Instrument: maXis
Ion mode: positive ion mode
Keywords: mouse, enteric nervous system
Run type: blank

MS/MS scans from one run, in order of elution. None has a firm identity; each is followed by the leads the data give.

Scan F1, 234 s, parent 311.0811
92.049 235 C6H6N+ (*c1ccc(N)cc1)
108.044 374 C6H6NO+
127.050 40
141.053 40
154.061 103 C6H8N3O2+ (*Nc1cc(OC)nc(OC)n1)
155.068 68
156.011 377 C6H6NO2S+ (*S(=O)(=O)c1ccc(N)cc1)
156.077 999 C6H10N3O2+ (*Nc1cc(OC)nc(OC)n1)
157.079 69
173.058 88
218.023 90 C6H8N3O4S+ (*S(=O)(=O)Nc1cc(OC)nc(OC)n1)
230.080 49
245.103 107 C12H13N4O2+ (loss of H2O2S)
311.080 168 precursor
Call: Likely Sulfadimethoxine, COc1cc(NS(=O)(=O)c2ccc(N)cc2)nc(OC)n1 (C12H14N4O4S, [M+H]+). Class: Benzene and substituted derivatives. Confidence 0.79.
Candidates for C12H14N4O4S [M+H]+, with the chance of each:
  Sulfadimethoxine, COc1cc(NS(=O)(=O)c2ccc(N)cc2)nc(OC)n1, p=79%
  sulphamoprine, COc1cc(OC)nc(NS(=O)(=O)c2ccc(N)cc2)n1, p=9%
  Sulfadoxine, COc1ncnc(NS(=O)(=O)c2ccc(N)cc2)c1OC, p=5%
  not listed, p=7%

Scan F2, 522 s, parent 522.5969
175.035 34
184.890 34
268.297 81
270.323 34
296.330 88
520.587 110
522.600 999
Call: Tentative composition C36H76N+.

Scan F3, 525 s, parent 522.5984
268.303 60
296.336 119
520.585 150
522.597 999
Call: Tentative composition C36H76N+.

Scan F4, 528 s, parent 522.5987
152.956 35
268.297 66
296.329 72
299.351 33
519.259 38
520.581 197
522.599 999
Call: Tentative composition C36H76N+.

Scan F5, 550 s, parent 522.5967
184.889 35
268.300 55 C18H38N+
293.170 21
296.331 113 C20H42N+
298.347 26 C20H44N+
520.582 98
522.597 999 precursor
Call: Tentative composition C36H76N+. Confidence 0.86.
Candidates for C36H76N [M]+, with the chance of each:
  hexadecyl-dimethyl-octadecylazanium, CCCCCCCCCCCCCCCCCC[N+](C)(C)CCCCCCCCCCCCCCCC, p=16%
  diethyl(dihexadecyl)azanium, CCCCCCCCCCCCCCCC[N+](CC)(CC)CCCCCCCCCCCCCCCC, p=10%
  dihexadecyl-methyl-propylazanium, CCCCCCCCCCCCCCCC[N+](C)(CCC)CCCCCCCCCCCCCCCC, p=3%
  not listed, p=71%

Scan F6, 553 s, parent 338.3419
69.070 444 C5H9+
71.085 143 C5H11+
79.054 147 C6H7+
81.070 354 C6H9+
83.086 954 C6H11+
86.060 249 C4H8NO+
93.070 504 C7H9+
95.086 666 C7H11+
97.065 550 C6H9O+
97.101 955 C7H13+
100.075 498 C5H10NO+
107.085 555 C8H11+
109.101 530 C8H13+
111.080 587 C7H11O+
111.116 385 C8H15+
114.091 572 C6H12NO+
121.101 785 C9H13+
123.117 252 C9H15+
125.096 391 C8H13O+
128.107 391 C7H14NO+
135.117 999 C10H15+
137.133 157 C10H17+
139.112 349 C9H15O+
142.123 245 C8H16NO+
149.133 756 C11H17+
153.127 220 C10H17O+
156.138 209 C9H18NO+
163.148 365 C12H19+
167.143 151 C11H19O+
170.154 142 C10H20NO+
177.164 188 C13H21+
191.178 154
296.332 250 C20H42N+ (loss of C2H2O)
303.305 476 C22H39+ (loss of H2O + NH3)
321.316 379 C22H41O+ (loss of NH3)
338.342 691 precursor
Call: Tentatively the lipid FA 22:1 amide (C22H43NO, [M+H]+). Confidence 0.51.

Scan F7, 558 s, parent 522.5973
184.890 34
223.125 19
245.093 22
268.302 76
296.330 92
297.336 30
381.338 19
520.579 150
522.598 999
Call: Tentative composition C36H76N+.

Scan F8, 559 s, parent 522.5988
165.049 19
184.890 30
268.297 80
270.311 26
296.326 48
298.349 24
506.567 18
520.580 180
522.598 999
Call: Likely formula C36H75N ([M+H]+, ion C36H76N+).

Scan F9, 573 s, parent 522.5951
268.301 110 C18H38N+
270.308 23
296.332 92 C20H42N+
297.339 29
506.564 25 C35H72N+ (loss of CH4)
519.561 18
520.410 17
520.581 172
522.597 999 precursor
Call: Likely formula C36H75N ([M+H]+, ion C36H76N+). Class: Organonitrogen compounds. Confidence 0.74.

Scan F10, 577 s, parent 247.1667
107.060 60 C6H7N2+
124.087 999 C6H10N3+
125.089 119
148.086 232 C8H10N3+ (loss of C4H9N3)
149.089 34
165.114 61 C8H13N4+ (loss of C4H6N2)
189.112 31
Call: Tentative composition C12H19N6+. Confidence 0.74.

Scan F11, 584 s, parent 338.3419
69.070 391 C5H9+
79.054 131 C6H7+
81.070 394 C6H9+
83.086 999 C6H11+
85.101 234 C6H13+
86.096 155 C5H12N+
88.075 135 C4H10NO+
93.070 382 C7H9+
95.086 569 C7H11+
97.064 536 C6H9O+
97.101 810 C7H13+
100.076 389 C5H10NO+
107.085 440 C8H11+
109.101 553 C8H13+
111.081 597 C7H11O+
111.117 327 C8H15+
114.091 392 C6H12NO+
121.100 517 C9H13+
123.114 190
125.096 541 C8H13O+
128.106 463 C7H14NO+
135.116 572 C10H15+
137.132 174 C10H17+
139.111 512 C9H15O+
142.122 296 C8H16NO+
149.132 596 C11H17+
163.147 395 C12H19+
177.165 169 C13H21+
184.170 127 C11H22NO+
184.890 340
191.180 125
198.187 142 C12H24NO+
296.333 192 C20H42N+ (loss of C2H2O)
303.305 366 C22H39+ (loss of H2O + NH3)
321.315 334 C22H41O+ (loss of NH3)
338.340 582 precursor
Call: Tentatively the lipid FA 22:1 amide (C22H43NO, [M+H]+). Confidence 0.58.

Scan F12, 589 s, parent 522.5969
80.946 18
184.888 23
190.902 21
268.301 57 C18H38N+
270.313 16 C18H40N+
296.331 76 C20H42N+
298.348 24 C20H44N+
300.328 15
507.568 20
520.581 105
522.598 999 precursor
Call: Tentative composition C36H76N+. Confidence 0.88.
Candidates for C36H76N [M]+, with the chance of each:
  hexadecyl-dimethyl-octadecylazanium, CCCCCCCCCCCCCCCCCC[N+](C)(C)CCCCCCCCCCCCCCCC, p=16%
  diethyl(dihexadecyl)azanium, CCCCCCCCCCCCCCCC[N+](CC)(CC)CCCCCCCCCCCCCCCC, p=6%
  CCCCCCCCCCCCCCCC[N+](C)(C)CCCCCCCCC(CC(C)(C)C)C(C)(C)C, p=5%
  hexadecyl-dimethyl-octadecan-2-ylazanium, CCCCCCCCCCCCCCCCC(C)[N+](C)(C)CCCCCCCCCCCCCCCC, p=4%
  not listed, p=69%

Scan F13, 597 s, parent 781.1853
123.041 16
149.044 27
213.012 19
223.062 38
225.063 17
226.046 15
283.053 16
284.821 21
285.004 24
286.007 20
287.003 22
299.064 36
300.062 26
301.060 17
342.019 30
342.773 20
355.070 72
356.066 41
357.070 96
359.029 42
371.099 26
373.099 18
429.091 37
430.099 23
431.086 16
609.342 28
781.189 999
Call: Likely siloxane background ion. A better scan would help confirm this. Confidence 0.93.

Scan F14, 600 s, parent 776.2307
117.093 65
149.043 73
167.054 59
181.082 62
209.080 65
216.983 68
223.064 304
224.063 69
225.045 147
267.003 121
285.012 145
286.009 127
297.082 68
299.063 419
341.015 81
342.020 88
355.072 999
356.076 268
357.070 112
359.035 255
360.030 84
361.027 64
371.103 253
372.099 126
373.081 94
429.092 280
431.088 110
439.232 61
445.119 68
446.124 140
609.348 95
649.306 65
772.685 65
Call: Likely siloxane background ion. Confidence 0.95.

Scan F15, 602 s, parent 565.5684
251.129 50
267.268 55 C18H35O+
281.297 257 C18H37N2+
282.280 896 C18H36NO+
283.284 222
299.307 269 C18H39N2O+
309.329 202 C20H41N2+
310.274 40 C19H36NO2+
310.311 999 C20H40NO+
311.315 161
327.336 218 C20H43N2O+
328.344 73
508.579 53
509.589 40
563.367 50
565.571 70 precursor
Call: Likely N-[2-(hexadecanoylamino)ethyl]octadecanamide, CCCCCCCCCCCCCCCCCC(=O)NCCNC(=O)CCCCCCCCCCCCCCC or a close isomer (C36H72N2O2, [M+H]+). Class: Fatty Acyls. Confidence 0.73.
Candidates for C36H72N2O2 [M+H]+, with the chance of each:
  N-[2-(hexadecanoylamino)ethyl]octadecanamide, CCCCCCCCCCCCCCCCCC(=O)NCCNC(=O)CCCCCCCCCCCCCCC, p=73%
  not listed, p=27%

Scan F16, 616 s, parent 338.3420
69.069 448 C5H9+
81.070 464 C6H9+
83.085 717 C6H11+
84.087 127
85.101 133 C6H13+
86.061 236 C4H8NO+
93.070 399 C7H9+
95.086 580 C7H11+
96.081 109 C6H10N+
97.064 464 C6H9O+
97.101 999 C7H13+
100.076 600 C5H10NO+
107.085 539 C8H11+
109.101 308 C8H13+
111.081 714 C7H11O+
111.117 406 C8H15+
114.092 431 C6H12NO+
121.102 813 C9H13+
123.116 190 C9H15+
125.097 410 C8H13O+
128.106 282 C7H14NO+
135.116 674 C10H15+
139.112 243 C9H15O+
142.122 338 C8H16NO+
149.131 581 C11H17+
153.127 214 C10H17O+
163.148 402 C12H19+
170.154 111 C10H20NO+
177.164 198 C13H21+
184.168 186 C11H22NO+
198.183 125 C12H24NO+
254.284 127 C17H36N+ (loss of C5H8O)
296.327 157
303.305 464 C22H39+ (loss of H2O + NH3)
321.315 426 C22H41O+ (loss of NH3)
338.341 729 precursor
Call: Likely formula C22H43NO ([M+H]+, ion C22H44NO+). Class: Fatty Acyls. Confidence 0.94.
